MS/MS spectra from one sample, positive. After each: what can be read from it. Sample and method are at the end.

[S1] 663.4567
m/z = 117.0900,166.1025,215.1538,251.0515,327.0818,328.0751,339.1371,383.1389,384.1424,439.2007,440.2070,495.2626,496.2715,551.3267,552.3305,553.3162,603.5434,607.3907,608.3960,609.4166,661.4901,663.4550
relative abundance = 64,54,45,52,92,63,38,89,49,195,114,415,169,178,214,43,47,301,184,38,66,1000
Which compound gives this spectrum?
Likely Tris(2,4-di-tert-butylphenyl)phosphate, CC(C)(C)c1ccc(OP(=O)(Oc2ccc(C(C)(C)C)cc2C(C)(C)C)Oc2ccc(C(C)(C)C)cc2C(C)(C)C)c(C(C)(C)C)c1 (C42H63O4P, [M+H]+). Observed at 10.0 min.

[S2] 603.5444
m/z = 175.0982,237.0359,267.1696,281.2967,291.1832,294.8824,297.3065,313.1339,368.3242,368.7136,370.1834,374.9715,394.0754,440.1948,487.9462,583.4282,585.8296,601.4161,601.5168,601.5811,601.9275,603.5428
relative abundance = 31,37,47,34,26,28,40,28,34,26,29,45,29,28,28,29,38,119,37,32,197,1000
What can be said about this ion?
Ion formula probably C36H72N2NaO3+. This ion alone may not settle the call. Observed at 10.0 min.

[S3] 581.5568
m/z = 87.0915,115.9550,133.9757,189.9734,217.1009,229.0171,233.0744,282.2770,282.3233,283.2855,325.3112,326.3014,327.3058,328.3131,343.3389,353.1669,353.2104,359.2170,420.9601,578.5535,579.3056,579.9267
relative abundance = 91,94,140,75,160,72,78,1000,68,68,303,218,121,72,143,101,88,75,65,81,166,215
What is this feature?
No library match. No formula scored well. By mass alone: 87.0915 C4H11N2+. Observed at 10.0 min.

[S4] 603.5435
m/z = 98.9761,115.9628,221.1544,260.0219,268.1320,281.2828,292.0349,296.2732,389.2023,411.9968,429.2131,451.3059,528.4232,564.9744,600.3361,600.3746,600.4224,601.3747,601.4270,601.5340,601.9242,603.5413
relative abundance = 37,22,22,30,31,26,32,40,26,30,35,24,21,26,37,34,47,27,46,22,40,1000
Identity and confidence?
The ion is C36H72N2NaO3+. This ion alone may not settle the call. Observed at 10.0 min.

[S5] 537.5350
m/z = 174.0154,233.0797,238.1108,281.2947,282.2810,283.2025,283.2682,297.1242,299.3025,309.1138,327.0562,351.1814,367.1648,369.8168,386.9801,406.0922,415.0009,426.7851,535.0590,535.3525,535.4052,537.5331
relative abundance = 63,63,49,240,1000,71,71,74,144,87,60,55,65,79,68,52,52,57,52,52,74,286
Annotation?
Ion formula probably C34H69N2O2+. Observed at 10.3 min.

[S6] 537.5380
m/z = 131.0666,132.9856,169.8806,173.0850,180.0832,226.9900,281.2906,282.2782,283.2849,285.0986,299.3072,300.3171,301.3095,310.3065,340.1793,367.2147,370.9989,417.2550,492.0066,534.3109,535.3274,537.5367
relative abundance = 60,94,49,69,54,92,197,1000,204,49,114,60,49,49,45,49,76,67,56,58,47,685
annotation = -,-,-,-,-,-,-,C18H36NO+,-,-,-,-,C19H41O2+,-,-,-,-,-,-,-,-,precursor
Which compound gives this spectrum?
C34H69N2O2+; most likely C34H68N2O2 as [M+H]+. No structure assigned. A better scan would help confirm this. Confidence 0.76. Observed at 10.3 min.
Structure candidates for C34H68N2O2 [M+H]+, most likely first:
  N-[2-(hexadecanoylamino)ethyl]hexadecanamide, CCCCCCCCCCCCCCCC(=O)NCCNC(=O)CCCCCCCCCCCCCCC 0.26
  2-hexyl-N-[2-(2-hexyldecanoylamino)ethyl]decanamide, CCCCCCCCC(CCCCCC)C(=O)NCCNC(=O)C(CCCCCC)CCCCCCCC 0.05
  none of these 0.69

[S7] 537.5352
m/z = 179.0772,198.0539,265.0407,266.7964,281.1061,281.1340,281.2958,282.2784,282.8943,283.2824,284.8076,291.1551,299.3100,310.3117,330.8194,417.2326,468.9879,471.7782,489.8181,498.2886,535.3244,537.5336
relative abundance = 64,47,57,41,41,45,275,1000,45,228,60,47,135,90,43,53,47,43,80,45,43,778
annotation = -,-,-,-,-,-,C18H37N2+,C18H36NO+,-,-,-,-,-,-,-,-,-,-,-,-,-,precursor
Which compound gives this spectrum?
[M+H]+ of C34H68N2O2; a weak lead is N-[2-(hexadecanoylamino)ethyl]hexadecanamide, CCCCCCCCCCCCCCCC(=O)NCCNC(=O)CCCCCCCCCCCCCCC or something close to it. Likely class: Fatty Acyls. Confidence 0.66. Observed at 10.3 min.
Structure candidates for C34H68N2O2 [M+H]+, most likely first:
  N-[2-(hexadecanoylamino)ethyl]hexadecanamide, CCCCCCCCCCCCCCCC(=O)NCCNC(=O)CCCCCCCCCCCCCCC 0.66
  none of these 0.34
